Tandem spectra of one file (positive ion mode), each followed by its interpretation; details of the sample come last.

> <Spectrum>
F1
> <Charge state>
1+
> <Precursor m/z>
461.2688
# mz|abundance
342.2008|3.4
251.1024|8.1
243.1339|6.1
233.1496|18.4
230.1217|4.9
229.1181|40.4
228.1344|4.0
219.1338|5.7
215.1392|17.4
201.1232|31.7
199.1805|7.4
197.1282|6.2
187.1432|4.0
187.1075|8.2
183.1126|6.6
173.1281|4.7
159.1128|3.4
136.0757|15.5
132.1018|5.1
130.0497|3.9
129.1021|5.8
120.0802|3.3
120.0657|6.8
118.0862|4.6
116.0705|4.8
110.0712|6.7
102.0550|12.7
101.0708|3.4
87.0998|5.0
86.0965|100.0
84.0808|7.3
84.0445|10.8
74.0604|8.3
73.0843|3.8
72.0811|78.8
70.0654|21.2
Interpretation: Low-mass fragments fit 102.0550 C4H8NO2+, 86.0965 C5H12N+, 84.0808 C5H10N+, 84.0445 C4H6NO+, 74.0604 C3H8NO+, 72.0811 C4H10N+, 70.0654 C4H8N+. Possible markers: 86.0965 (leucine or isoleucine immonium), 70.0654 (proline immonium). RT 102 s.

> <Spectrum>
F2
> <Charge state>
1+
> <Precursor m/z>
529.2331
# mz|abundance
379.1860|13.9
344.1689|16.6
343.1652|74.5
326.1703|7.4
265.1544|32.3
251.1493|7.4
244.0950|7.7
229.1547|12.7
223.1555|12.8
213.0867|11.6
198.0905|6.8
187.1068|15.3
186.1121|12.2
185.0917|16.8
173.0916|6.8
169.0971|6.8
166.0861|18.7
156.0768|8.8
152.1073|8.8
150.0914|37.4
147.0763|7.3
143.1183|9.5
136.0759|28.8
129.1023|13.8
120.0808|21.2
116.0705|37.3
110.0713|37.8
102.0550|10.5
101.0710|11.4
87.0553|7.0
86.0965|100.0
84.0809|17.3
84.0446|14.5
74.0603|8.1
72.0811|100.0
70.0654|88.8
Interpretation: Low-mass fragments fit 173.0916 C7H13N2O3+, 152.1073 C9H14NO+, 147.0763 C5H11N2O3+, 143.1183 C7H15N2O+, 116.0705 C5H10NO2+, 102.0550 C4H8NO2+, 101.0710 C4H9N2O+, 87.0553 C3H7N2O+, 86.0965 C5H12N+, 84.0809 C5H10N+, 84.0446 C4H6NO+, 74.0603 C3H8NO+, 72.0811 C4H10N+, 70.0654 C4H8N+. Possible markers: 86.0965 (leucine or isoleucine immonium), 84.0809 (lysine or pipecolate immonium), 70.0654 (proline immonium). RT 103 s.

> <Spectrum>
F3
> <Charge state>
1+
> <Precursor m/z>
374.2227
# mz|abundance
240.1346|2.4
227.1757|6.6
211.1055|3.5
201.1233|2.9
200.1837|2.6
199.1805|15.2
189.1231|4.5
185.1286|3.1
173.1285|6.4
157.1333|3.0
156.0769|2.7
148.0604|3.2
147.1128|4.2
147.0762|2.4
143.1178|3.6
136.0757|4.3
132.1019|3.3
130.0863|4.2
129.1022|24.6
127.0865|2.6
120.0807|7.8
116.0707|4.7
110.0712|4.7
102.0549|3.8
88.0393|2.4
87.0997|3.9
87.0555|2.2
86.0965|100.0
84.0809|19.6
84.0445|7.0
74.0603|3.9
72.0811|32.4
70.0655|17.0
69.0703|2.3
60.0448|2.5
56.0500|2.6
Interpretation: Low-mass fragments fit 86.0965 C5H12N+, 84.0809 C5H10N+, 84.0445 C4H6NO+, 72.0811 C4H10N+, 70.0655 C4H8N+. Possible markers: 86.0965 (leucine or isoleucine immonium), 84.0809 (lysine or pipecolate immonium), 70.0655 (proline immonium). RT 102 s.

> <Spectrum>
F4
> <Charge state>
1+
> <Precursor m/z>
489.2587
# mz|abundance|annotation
247.1293|6.0|C10H19N2O5+
243.1336|21.9|C11H19N2O4+
242.1492|8.0|C11H20N3O3+
229.1537|12.2|C11H21N2O3+
229.1183|24.9|C10H17N2O4+
228.1341|5.2|C10H18N3O3+
215.1390|16.8|C10H19N2O3+
201.1232|17.0|C9H17N2O3+
199.1806|5.2|C11H23N2O+
197.1283|10.0|C10H17N2O2+
187.1072|9.3|C8H15N2O3+
187.0717|5.8|C7H11N2O4+
183.1130|10.4|C9H15N2O2+
173.1287|6.5|C8H17N2O2+
171.1125|6.3|C8H15N2O2+
159.0764|7.4|C6H11N2O3+
157.0971|7.3|C7H13N2O2+
143.1177|7.6|C7H15N2O+
136.0757|16.0|C8H10NO+
132.1019|7.7|C6H14NO2+
130.0865|5.5|C6H12NO2+
129.1022|28.1|
129.0660|5.1|C5H9N2O2+
120.0808|12.2|
118.0863|9.5|C5H12NO2+
116.0706|12.6|C5H10NO2+
110.0712|15.8|C5H8N3+
102.0549|12.3|C4H8NO2+
101.0709|11.5|C4H9N2O+
87.0554|5.8|C3H7N2O+
86.0965|100.0|C5H12N+
84.0809|21.3|C5H10N+
84.0445|15.8|C4H6NO+
74.0603|7.8|C3H8NO+
72.0811|79.1|C4H10N+
70.0654|47.3|C4H8N+
Interpretation: Likely formula C21H36N4O9 ([M+H]+, ion C21H37N4O9+). A better scan would help confirm this. Estimated probability 0.79. RT 102 s.

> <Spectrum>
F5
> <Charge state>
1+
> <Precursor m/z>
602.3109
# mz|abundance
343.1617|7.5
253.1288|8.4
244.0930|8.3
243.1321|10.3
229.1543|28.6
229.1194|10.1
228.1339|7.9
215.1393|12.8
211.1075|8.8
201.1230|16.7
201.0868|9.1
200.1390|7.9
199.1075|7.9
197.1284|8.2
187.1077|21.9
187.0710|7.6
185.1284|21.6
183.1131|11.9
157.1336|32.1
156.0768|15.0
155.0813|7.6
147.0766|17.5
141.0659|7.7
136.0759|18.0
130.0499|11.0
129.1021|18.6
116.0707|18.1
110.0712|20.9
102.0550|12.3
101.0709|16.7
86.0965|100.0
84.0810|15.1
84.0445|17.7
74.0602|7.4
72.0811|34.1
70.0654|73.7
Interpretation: Low-mass fragments fit 130.0499 C5H8NO3+, 116.0707 C5H10NO2+, 102.0550 C4H8NO2+, 101.0709 C4H9N2O+, 86.0965 C5H12N+, 84.0810 C5H10N+, 84.0445 C4H6NO+, 74.0602 C3H8NO+, 72.0811 C4H10N+, 70.0654 C4H8N+. Possible markers: 86.0965 (leucine or isoleucine immonium), 84.0810 (lysine or pipecolate immonium), 84.0445 (glutamate or glutamine fragment). RT 102 s.

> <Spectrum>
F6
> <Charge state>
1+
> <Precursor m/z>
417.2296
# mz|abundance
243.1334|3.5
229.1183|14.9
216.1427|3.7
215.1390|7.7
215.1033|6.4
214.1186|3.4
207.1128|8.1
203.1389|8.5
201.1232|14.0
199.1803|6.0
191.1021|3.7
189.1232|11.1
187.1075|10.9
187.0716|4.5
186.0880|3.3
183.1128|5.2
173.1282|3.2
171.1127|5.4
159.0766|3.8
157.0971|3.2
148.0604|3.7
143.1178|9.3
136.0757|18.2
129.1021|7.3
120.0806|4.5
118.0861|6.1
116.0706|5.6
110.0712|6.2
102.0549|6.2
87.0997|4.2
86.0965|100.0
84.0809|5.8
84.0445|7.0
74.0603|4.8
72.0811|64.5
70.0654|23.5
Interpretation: Low-mass fragments fit 118.0861 C5H12NO2+, 116.0706 C5H10NO2+, 102.0549 C4H8NO2+, 86.0965 C5H12N+, 84.0809 C5H10N+, 84.0445 C4H6NO+, 72.0811 C4H10N+, 70.0654 C4H8N+. Possible markers: 86.0965 (leucine or isoleucine immonium), 70.0654 (proline immonium). RT 101 s.

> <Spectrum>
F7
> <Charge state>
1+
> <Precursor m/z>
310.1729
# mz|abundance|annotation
310.1732|100.0|precursor
292.1646|1.9|
282.0275|2.9|
264.0169|3.9|
212.1088|3.0|
211.1052|20.9|C8H16N2NaO3+ (loss of C5H9NO)
201.1239|1.7|
198.0929|4.3|
197.0896|49.3|C7H14N2NaO3+
177.0546|4.4|
173.1284|1.9|
162.0547|1.5|
154.0839|7.2|C6H13NNaO2+
147.1126|3.2|C6H15N2O2+
146.0268|2.0|
140.0681|5.3|C5H11NNaO2+
136.0757|3.4|C8H10NO+
130.0863|3.9|C6H12NO2+
130.0500|1.1|
129.1021|6.3|
120.0808|7.5|
116.0707|1.7|
110.0712|3.0|C5H8N3+
102.0548|1.5|
98.0213|3.9|C2H5NNaO2+
88.0393|2.0|C3H6NO2+
87.0998|1.3|
86.0965|23.9|C5H12N+
84.0809|9.4|C5H10N+
84.0445|5.1|C4H6NO+
74.0602|2.4|C3H8NO+
72.0811|7.3|C4H10N+
70.0655|10.4|C4H8N+
69.0701|2.5|C5H9+
60.0448|1.2|
56.0499|1.3|
Interpretation: Likely formula C13H25N3O4 ([M+Na]+, ion C13H25N3NaO4+). Estimated probability 0.90. RT 100 s.
Chance of each structure for C13H25N3O4 [M+Na]+: Ile-Gly-Val, CCC(C)C(N)C(=O)NCC(=O)NC(C(=O)O)C(C)C, p=0.13; something else, p=0.87

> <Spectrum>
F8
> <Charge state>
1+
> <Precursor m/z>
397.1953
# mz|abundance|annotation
379.1863|9.5|C19H27N2O6+ (loss of H2O)
361.1763|13.6|C19H25N2O5+ (loss of 2 H2O)
344.1686|24.0|
343.1653|100.0|C19H23N2O4+ (loss of 3 H2O)
315.1695|5.6|C18H23N2O3+ (loss of CH6O4)
297.1590|13.1|C18H21N2O2+
275.1385|7.2|C15H19N2O3+
265.1544|8.5|C14H21N2O3+
234.1124|28.4|C13H16NO3+
231.0967|6.5|C9H15N2O5+
216.1017|7.2|C13H14NO2+
215.1392|14.9|C10H19N2O3+
203.1025|10.6|C8H15N2O4+
200.1069|14.8|C13H14NO+
199.0944|5.8|
198.0912|42.0|C13H12NO+
188.1476|9.4|
187.1440|77.2|C9H19N2O2+
187.1084|10.3|C8H15N2O3+
177.0546|10.8|C10H9O3+
171.0805|12.7|C12H11O+
150.0913|8.9|C9H12NO+
136.0757|20.7|C8H10NO+
130.0651|5.6|C9H8N+
129.1022|7.5|
120.0807|47.1|
116.0706|6.7|C5H10NO2+
110.0712|14.5|
101.0710|12.7|C4H9N2O+
91.0542|6.6|C7H7+
86.0965|38.2|C5H12N+
84.0809|9.9|C5H10N+
84.0444|7.8|C4H6NO+
74.0602|12.8|C3H8NO+
72.0810|19.9|C4H10N+
70.0654|26.7|C4H8N+
Interpretation: Likely formula C19H28N2O7 ([M+H]+, ion C19H29N2O7+). A better scan would help confirm this. Estimated probability 0.81. RT 101 s.

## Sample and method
Organism or sample type: Mus musculus
Mass spectrometer: Q Exactive
Sample: strain: C57BL/6N; method: C18 UHPLC, Q Exactive, positive mode; material: feces
Study: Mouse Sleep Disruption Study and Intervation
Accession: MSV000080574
